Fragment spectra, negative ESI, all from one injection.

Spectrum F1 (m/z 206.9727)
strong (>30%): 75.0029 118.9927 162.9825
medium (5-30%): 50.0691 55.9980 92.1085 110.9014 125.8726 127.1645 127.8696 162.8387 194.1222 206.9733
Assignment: Likely inorganic or metal-containing ion. Eluted at 287 s. Energy setting: 35.

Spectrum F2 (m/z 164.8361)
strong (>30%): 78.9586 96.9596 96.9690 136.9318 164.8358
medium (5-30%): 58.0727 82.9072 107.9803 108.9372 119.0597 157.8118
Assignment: Likely inorganic or metal-containing ion. The spectrum may be mixed. Eluted at 290 s. Energy setting: 35.

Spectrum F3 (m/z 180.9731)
strong (>30%): 92.9197 92.9935 112.9852 [C2F3O2-] 136.9832 [C2HF3NaO2-]
medium (5-30%): 64.0898 78.0464 84.9903 [CF3O-] 90.9039 136.9096 162.8024 179.1607
Assignment: Likely Trifluoroacetic acid, O=C(O)C(F)(F)F (C2HF3O2, [M-H+HCOONa]-). Likely class: Carboxylic acids and derivatives. Another ion of the same compound would help confirm this. Eluted at 285 s. Energy setting: 35.

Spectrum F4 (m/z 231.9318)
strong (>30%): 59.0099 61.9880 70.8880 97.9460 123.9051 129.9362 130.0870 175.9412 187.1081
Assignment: Likely inorganic or metal-containing ion. A better scan would help confirm this. Eluted at 295 s. Energy setting: 35.

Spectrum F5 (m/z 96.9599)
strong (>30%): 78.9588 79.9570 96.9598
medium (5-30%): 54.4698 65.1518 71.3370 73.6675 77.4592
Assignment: Likely inorganic or metal-containing ion. A better scan would help confirm this. The spectrum may be mixed. Eluted at 286 s. Energy setting: 35.

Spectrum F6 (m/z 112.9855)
strong (>30%): 68.9955 [CF3-]
weak (<5%): 84.9902
Assignment: Likely Trifluoroacetic acid, O=C(O)C(F)(F)F (C2HF3O2, [M-H]-). A better scan would help confirm this. Eluted at 288 s. Energy setting: 35.
Ranked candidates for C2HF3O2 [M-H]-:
- Trifluoroacetic acid, O=C(O)C(F)(F)F, p=77%
- none of these, p=23%

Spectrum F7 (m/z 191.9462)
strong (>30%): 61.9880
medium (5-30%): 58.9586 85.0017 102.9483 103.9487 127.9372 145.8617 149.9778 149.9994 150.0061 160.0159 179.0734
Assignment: Likely inorganic or metal-containing ion. A better scan would help confirm this. Eluted at 293 s. Energy setting: 35.

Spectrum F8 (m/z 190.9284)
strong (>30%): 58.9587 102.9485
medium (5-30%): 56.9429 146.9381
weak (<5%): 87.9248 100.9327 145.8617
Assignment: Likely inorganic or metal-containing ion. Eluted at 292 s. Energy setting: 35.

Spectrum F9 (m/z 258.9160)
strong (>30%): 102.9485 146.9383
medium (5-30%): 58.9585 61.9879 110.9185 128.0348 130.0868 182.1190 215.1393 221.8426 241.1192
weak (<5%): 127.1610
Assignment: Likely inorganic or metal-containing ion. The spectrum may be mixed. Eluted at 291 s. Energy setting: 35.

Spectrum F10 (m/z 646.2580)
strong (>30%): 128.0351 [C5H6NO3-] 189.0882 [C7H13N2O4-] 646.2570 [precursor]
medium (5-30%): 52.0547 89.0771 124.0397 [C6H6NO2-] 128.0708 [C6H10NO2-] 171.0769 [C7H11N2O3-] 274.7219 300.1201 [C12H18N3O6-] 345.1288 499.2042 518.7125 628.2484 [C26H38N5O13-]
Assignment: [M-H]- of C26H41N5O14; a weak lead is CC(=O)NC1C2OCC(O2)C(O)C1OC(C)C(=O)NC(C)C(=O)NC(CCC(=O)NC(CCCC(N)C(=O)O)C(=O)O)C(=O)O or something close to it. Likely class: Carboxylic acids and derivatives. Eluted at 285 s. Energy setting: 35.
Ranked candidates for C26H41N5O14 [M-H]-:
- CC(=O)NC1C2OCC(O2)C(O)C1OC(C)C(=O)NC(C)C(=O)NC(CCC(=O)NC(CCCC(N)C(=O)O)C(=O)O)C(=O)O, p=52%
- CC(=O)NC1C2OCC(O2)C(O)C1OC(C)C(=O)NC(C)C(=O)NC(CCC(=O)O)C(=O)NC(CCCC(N)C(=O)O)C(=O)O, p=9%
- none of these, p=39%

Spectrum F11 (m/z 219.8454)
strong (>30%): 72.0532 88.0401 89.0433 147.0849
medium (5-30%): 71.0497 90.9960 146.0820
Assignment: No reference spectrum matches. No confident formula. The spectrum may be mixed. Eluted at 295 s. Energy setting: 35.

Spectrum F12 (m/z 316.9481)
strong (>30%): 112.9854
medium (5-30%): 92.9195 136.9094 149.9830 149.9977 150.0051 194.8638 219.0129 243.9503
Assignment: Likely inorganic or metal-containing ion. Eluted at 290 s. Energy setting: 35.

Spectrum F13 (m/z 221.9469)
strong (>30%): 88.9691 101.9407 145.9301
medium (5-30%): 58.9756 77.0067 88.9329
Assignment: Likely inorganic or metal-containing ion. Eluted at 291 s. Energy setting: 35.

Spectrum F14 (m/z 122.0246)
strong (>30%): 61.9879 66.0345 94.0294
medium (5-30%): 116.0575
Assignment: The ion is C6H4NO2-. A better scan would help confirm this. Much of the strong signal is not assigned to this ion. Eluted at 291 s. Energy setting: 35.

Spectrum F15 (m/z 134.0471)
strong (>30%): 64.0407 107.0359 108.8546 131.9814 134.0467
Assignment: C5H4N5-; most likely C5H5N5 as [M-H]-. No structure assigned. Eluted at 293 s. Energy setting: 35.

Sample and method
Source: Vibrio cholerae
Instrument: Thermo Fusion Orbitrap
Study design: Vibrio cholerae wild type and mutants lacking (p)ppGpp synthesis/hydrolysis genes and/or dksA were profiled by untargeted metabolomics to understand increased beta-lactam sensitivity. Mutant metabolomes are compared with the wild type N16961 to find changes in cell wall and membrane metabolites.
Material: bacterial cells
Strain: N16961 background
Method: rp neg
Genotype: wild type
Run details: sample source: Bacterial origin
Project: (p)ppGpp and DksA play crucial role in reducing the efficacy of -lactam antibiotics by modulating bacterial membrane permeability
